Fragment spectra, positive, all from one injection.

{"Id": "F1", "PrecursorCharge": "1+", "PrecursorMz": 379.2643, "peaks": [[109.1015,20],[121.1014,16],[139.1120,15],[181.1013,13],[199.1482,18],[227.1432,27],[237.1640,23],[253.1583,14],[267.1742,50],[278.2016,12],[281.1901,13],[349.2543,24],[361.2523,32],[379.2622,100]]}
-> Losses from the precursor: CH2O to 349.2543. Formula candidates: C26H35O2+, score 0.88. Under C26H35O2+: fragment formulas: 361.2523 C26H33O+, 349.2543 C25H33O+, 281.1901 C20H25O+, 267.1742 C19H23O+, 253.1583 C18H21O+, 237.1640 C18H21+, 227.1432 C16H19O+, 199.1482 C15H19+, 181.1013 C14H13+, 139.1120 C9H15O+, 121.1014 C9H13+, 109.1015 C8H13+. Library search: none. It comes off at 4.6 min.

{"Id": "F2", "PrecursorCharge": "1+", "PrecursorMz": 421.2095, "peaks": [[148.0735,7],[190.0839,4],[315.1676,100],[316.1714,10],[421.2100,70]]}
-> Ion C23H30N2NaO4+, likely [M+Na]+ of C23H30N2O4; structure open. Estimated probability 0.76. It comes off at 4.6 min.
Annotated peaks: 421.2100 precursor; 315.1676 C16H24N2NaO3+; 190.0839 C9H13NNaO2+; 148.0735 C7H11NNaO+

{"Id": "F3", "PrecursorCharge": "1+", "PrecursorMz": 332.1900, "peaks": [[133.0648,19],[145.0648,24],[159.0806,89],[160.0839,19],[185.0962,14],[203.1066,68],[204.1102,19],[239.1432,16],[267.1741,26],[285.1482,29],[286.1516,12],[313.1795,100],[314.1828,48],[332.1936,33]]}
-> Likely calcium adduct ion: CaC18H30NO2+. Estimated probability 0.54. It comes off at 4.6 min.

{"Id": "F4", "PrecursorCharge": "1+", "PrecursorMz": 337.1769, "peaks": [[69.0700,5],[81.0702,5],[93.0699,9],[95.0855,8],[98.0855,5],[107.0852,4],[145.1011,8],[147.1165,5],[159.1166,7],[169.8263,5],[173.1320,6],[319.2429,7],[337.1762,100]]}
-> Tentative composition C20H26NaO3+. Estimated probability 0.61. It comes off at 4.6 min.
Annotated peaks: 337.1762 precursor; 173.1320 C13H17+; 159.1166 C12H15+; 147.1165 C11H15+; 145.1011 C11H13+; 107.0852 C8H11+; 95.0855 C7H11+; 93.0699 C7H9+; 81.0702 C6H9+; 69.0700 C5H9+

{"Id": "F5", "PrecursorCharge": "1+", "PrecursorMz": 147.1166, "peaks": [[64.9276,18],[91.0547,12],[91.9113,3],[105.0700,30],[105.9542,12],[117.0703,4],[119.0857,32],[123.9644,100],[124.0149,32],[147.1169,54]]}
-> Tentative composition C11H15+. It comes off at 4.6 min.

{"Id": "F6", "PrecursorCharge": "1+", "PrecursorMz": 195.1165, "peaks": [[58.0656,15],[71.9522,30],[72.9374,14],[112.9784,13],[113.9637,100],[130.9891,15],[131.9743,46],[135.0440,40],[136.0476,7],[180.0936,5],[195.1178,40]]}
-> Tentative composition C15H15+. This ion alone may not settle the call. Much of the strong signal is not assigned to this ion. It comes off at 4.6 min.

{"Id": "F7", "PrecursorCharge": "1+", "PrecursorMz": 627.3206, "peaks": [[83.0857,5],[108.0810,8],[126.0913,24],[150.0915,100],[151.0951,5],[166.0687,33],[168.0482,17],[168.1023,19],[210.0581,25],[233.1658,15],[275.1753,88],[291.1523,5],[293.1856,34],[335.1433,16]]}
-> Tentative composition C33H47N4O6S+. Estimated probability 0.81. It comes off at 4.6 min.
Annotated peaks: 293.1856 C16H25N2O3+; 291.1523 C16H23N2OS+; 275.1753 C16H23N2O2+; 233.1658 C14H21N2O+; 210.0581 C10H12NO2S+; 168.1023 C9H14NO2+; 168.0482 C8H10NOS+; 166.0687 C9H12NS+; 150.0915 C9H12NO+; 126.0913 C7H12NO+; 108.0810 C7H10N+; 83.0857 C6H11+

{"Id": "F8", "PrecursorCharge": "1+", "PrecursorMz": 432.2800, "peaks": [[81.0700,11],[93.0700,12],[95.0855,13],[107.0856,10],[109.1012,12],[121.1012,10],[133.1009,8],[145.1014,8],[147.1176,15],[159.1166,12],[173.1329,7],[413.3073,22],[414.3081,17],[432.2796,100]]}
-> Ion C24H40NaO5+, likely [M+Na]+ of C24H40O5; structure open. What was isolated is the M+1 isotope of that ion. Estimated probability 0.78. It comes off at 4.7 min.

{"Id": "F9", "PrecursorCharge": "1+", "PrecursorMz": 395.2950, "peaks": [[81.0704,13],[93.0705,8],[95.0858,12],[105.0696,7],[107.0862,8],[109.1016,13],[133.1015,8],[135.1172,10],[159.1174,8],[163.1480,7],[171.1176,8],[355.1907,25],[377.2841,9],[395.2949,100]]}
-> The ion is C27H39O2+. Likely class: Steroids and steroid derivatives. Estimated probability 0.94. It comes off at 4.7 min.
Annotated peaks: 395.2949 precursor; 377.2841 C27H37O+ loss of H2O; 171.1176 C13H15+; 163.1480 C12H19+; 159.1174 C12H15+; 135.1172 C10H15+; 133.1015 C10H13+; 109.1016 C8H13+; 107.0862 C8H11+; 105.0696 C8H9+; 95.0858 C7H11+; 93.0705 C7H9+; 81.0704 C6H9+
Structure candidates, most likely first: Calcipotriol, C=C1C(=CC=C2CCCC3(C)C2CCC3C(C)C=CC(O)C2CC2)CC(O)CC1O as [M+H-H2O]+: 0.30; CC1(C2C(O)CC3(C)C4=C(CCC23C)C2(C)CCC(O)C(C)(C)C2CC4)CCC(=O)O1 as [M+H-2H2O]+: 0.05; something else: 0.65

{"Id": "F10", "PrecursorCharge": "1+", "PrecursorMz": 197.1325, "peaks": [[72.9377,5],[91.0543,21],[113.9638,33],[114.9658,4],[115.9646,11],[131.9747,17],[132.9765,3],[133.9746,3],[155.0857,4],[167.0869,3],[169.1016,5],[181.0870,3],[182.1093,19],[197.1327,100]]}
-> Tentative composition C15H17+. A better scan would help confirm this. It comes off at 4.7 min.

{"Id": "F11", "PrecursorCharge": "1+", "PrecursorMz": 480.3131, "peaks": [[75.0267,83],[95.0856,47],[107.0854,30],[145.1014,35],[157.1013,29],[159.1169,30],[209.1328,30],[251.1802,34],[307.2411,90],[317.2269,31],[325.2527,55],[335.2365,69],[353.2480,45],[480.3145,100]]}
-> Ion C27H46NO4S+, likely [M+H]+ of C27H45NO4S; structure open. Estimated probability 0.95. It comes off at 4.7 min.
Annotated peaks: 480.3145 precursor; 353.2480 C24H33O2+; 335.2365 C24H31O+; 325.2527 C23H33O+; 317.2269 C24H29+; 251.1802 C19H23+; 209.1328 C16H17+; 159.1169 C12H15+; 157.1013 C12H13+; 145.1014 C11H13+; 107.0854 C8H11+; 95.0856 C7H11+; 75.0267 C3H7S+
Structure candidates for C27H45NO4S [M+H]+, most likely first: CSCCNC(=O)C=CC(C)C1CCC2C3C(O)C(O)C4CC(O)CCC4(C)C3CCC12C (in silico): 0.11; CSCCNC(=O)CC=C(C)C1CCC2C3C(O)CC4CC(O)CCC4(C)C3CC(O)C12C (in silico): 0.04; something else: 0.85

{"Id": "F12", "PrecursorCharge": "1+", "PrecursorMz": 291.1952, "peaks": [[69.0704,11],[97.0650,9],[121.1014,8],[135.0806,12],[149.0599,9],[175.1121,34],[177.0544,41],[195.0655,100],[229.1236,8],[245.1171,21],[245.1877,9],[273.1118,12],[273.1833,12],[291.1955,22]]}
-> The ion is C18H27O3+. It comes off at 4.7 min.

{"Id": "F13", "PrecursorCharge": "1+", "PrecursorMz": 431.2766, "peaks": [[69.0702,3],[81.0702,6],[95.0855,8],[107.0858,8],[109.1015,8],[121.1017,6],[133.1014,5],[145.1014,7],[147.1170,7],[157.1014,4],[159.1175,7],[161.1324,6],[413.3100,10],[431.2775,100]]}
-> Ion C24H40NaO5+, likely [M+Na]+ of C24H40O5; structure open. Estimated probability 0.83. It comes off at 4.7 min.
Annotated peaks: 431.2775 precursor; 161.1324 C12H17+; 159.1175 C12H15+; 157.1014 C12H13+; 147.1170 C11H15+; 145.1014 C11H13+; 133.1014 C10H13+; 121.1017 C9H13+; 109.1015 C8H13+; 107.0858 C8H11+; 95.0855 C7H11+; 81.0702 C6H9+; 69.0702 C5H9+
Structure candidates for C24H40O5 [M+Na]+, most likely first: cholic acid, CC(CCC(=O)O)C1CCC2C3C(O)CC4CC(O)CCC4(C)C3CC(O)C12C: 0.22; CC(C(=O)OCCO)C1CCC2C3C(O)CC4CC(O)CCC4(C)C3CCC12C: 0.05; 3alpha,11beta,12beta-Trihydroxy-5beta-cholan-24-oic Acid, CC(CCC(=O)O)C1CCC2C3CCC4CC(O)CCC4(C)C3C(O)C(O)C12C: 0.04; 6a,12a-Dihydroxylithocholic acid, CC(CCC(=O)O)C1CCC2C3CC(O)C4CC(O)CCC4(C)C3CC(O)C12C: 0.04; 1,3,12-Trihydroxycholan-24-oic acid, CC(CCC(=O)O)C1CCC2C3CCC4CC(O)CC(O)C4(C)C3CC(O)C12C: 0.03; something else: 0.62

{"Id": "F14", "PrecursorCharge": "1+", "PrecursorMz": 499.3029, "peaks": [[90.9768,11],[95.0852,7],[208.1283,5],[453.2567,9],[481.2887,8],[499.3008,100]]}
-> Tentative composition C28H44NaO6+. It comes off at 4.7 min.

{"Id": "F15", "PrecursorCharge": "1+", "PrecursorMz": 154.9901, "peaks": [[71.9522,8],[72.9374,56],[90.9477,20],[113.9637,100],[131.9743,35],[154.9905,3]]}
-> Likely inorganic or metal-containing ion. Estimated probability 0.80. It comes off at 4.8 min.

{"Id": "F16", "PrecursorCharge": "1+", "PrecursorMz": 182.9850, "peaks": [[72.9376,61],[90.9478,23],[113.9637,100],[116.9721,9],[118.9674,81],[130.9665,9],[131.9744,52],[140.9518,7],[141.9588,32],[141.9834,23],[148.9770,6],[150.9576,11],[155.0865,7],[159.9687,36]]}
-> Likely inorganic or metal-containing ion. Estimated probability 0.80. It comes off at 4.8 min.

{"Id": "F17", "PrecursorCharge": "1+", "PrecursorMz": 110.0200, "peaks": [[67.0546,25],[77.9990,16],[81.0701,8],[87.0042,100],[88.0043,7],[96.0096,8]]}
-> Formula: undetermined. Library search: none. It comes off at 4.8 min.

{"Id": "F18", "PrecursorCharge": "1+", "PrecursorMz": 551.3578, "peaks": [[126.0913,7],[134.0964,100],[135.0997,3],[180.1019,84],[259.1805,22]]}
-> Small ions: 134.0964 C9H12N+, 126.0913 C7H12NO+. Formula: undetermined. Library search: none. It comes off at 4.8 min.

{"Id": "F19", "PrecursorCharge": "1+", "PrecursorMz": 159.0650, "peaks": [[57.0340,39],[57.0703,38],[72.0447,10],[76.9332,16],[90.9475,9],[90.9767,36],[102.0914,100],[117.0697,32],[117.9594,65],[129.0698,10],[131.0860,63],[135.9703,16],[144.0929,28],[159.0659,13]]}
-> Tentative composition C7H11O4+. This spectrum alone may not be enough to confirm it. It comes off at 4.8 min.

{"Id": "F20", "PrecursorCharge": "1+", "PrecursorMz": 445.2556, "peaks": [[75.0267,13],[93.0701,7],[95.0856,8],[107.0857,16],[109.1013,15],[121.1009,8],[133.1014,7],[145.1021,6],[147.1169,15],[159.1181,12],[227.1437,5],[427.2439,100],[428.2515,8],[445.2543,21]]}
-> Ion C24H38NaO6+, likely [M+Na]+ of C24H38O6; structure open. It comes off at 4.8 min.

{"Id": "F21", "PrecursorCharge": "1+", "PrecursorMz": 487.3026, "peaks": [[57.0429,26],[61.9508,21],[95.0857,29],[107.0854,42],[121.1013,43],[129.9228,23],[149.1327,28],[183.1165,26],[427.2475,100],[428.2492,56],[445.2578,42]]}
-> Tentative composition C27H44NaO6+. Estimated probability 0.51. It comes off at 4.8 min.
Annotated peaks: 445.2578 C24H38NaO6+ loss of C3H6; 427.2475 C24H36NaO5+ loss of C3H8O; 183.1165 C14H15+; 149.1327 C11H17+; 121.1013 C9H13+; 107.0854 C8H11+; 95.0857 C7H11+
Structure candidates for C27H44O6 [M+Na]+, most likely first: Periplocoside N, CC1OC(OC(C)C2(O)CCC3C4CC=C5CC(O)CCC5(C)C4CCC32C)CC(O)C1O: 0.19; something else: 0.81

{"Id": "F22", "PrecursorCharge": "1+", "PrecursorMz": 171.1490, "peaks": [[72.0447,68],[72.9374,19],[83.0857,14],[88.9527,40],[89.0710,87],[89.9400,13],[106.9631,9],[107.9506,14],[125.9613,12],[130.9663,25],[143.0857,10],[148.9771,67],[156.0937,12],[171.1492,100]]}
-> The ion is C9H19N2O+. It comes off at 4.9 min.

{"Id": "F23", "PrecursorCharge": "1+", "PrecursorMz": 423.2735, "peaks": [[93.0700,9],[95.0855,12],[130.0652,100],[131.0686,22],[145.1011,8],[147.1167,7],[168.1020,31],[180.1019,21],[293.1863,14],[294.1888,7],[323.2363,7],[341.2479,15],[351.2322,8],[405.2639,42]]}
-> The ion is C24H39O6+. A better scan would help confirm this. Much of the strong signal is not assigned to this ion. It comes off at 4.9 min.

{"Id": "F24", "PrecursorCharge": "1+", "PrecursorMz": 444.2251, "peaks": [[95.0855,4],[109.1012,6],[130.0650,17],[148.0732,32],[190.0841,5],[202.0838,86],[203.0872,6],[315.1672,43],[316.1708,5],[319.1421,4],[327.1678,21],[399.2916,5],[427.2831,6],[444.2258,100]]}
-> Tentative composition C25H31N3NaO3+. A better scan would help confirm this. Estimated probability 0.85. It comes off at 4.9 min.
Annotated peaks: 444.2258 precursor; 327.1678 C17H24N2NaO3+; 319.1421 C18H20N2NaO2+; 315.1672 C16H24N2NaO3+; 202.0838 C10H13NNaO2+; 190.0841 C9H13NNaO2+; 148.0732 C7H11NNaO+; 130.0650 C9H8N+; 109.1012 C8H13+; 95.0855 C7H11+

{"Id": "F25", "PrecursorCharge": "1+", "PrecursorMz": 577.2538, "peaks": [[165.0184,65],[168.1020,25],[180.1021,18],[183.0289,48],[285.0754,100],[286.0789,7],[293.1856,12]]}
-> Formula candidates: C32H37N2O8+, score 0.22. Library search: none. It comes off at 4.9 min.

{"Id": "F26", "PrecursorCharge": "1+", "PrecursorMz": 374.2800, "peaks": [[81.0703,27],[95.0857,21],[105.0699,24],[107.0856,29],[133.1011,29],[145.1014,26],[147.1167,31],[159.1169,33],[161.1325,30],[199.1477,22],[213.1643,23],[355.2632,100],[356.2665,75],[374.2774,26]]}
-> Small ions: 161.1325 C12H17+, 159.1169 C12H15+, 147.1167 C11H15+, 145.1014 C11H13+, 133.1011 C10H13+, 107.0856 C8H11+, 105.0699 C8H9+, 95.0857 C7H11+, 81.0703 C6H9+. Formula: undetermined. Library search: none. It comes off at 4.9 min.

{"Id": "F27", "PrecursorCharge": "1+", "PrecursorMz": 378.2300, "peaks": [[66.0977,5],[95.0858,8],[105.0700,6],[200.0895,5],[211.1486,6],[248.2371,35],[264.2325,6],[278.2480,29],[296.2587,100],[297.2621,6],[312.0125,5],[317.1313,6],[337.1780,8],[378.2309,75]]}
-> Small ions: 105.0700 C8H9+, 95.0858 C7H11+. Formula candidates: C18H36NO5S+, score 0.34. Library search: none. It comes off at 4.9 min.

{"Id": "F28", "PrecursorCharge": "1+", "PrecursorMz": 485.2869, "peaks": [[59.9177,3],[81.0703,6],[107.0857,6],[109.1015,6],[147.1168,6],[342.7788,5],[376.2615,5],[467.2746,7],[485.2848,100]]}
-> Tentative composition C27H42NaO6+. A better scan would help confirm this. Estimated probability 0.69. It comes off at 4.9 min.
Annotated peaks: 485.2848 precursor; 376.2615 C23H36O4+•; 147.1168 C11H15+; 109.1015 C8H13+; 107.0857 C8H11+; 81.0703 C6H9+

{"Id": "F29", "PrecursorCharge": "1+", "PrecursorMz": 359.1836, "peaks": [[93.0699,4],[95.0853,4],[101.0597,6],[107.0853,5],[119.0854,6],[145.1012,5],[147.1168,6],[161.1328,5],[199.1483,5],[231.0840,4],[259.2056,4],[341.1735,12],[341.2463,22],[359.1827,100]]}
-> Losses from the precursor: H2O to 341.1735. Small ions: 161.1328 C12H17+, 147.1168 C11H15+, 145.1012 C11H13+, 119.0854 C9H11+, 107.0853 C8H11+, 101.0597 C5H9O2+, 95.0853 C7H11+, 93.0699 C7H9+. Formula: undetermined. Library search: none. It comes off at 5.0 min.

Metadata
Source: Rattus norvegicus
Acquired on: Q Exactive
Preparation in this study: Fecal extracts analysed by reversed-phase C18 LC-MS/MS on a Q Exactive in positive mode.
This injection: treatment: prebiotic diet; material: feces; setting: normal light-dark cycle
Data set: ONR Primary - Rat - fecal
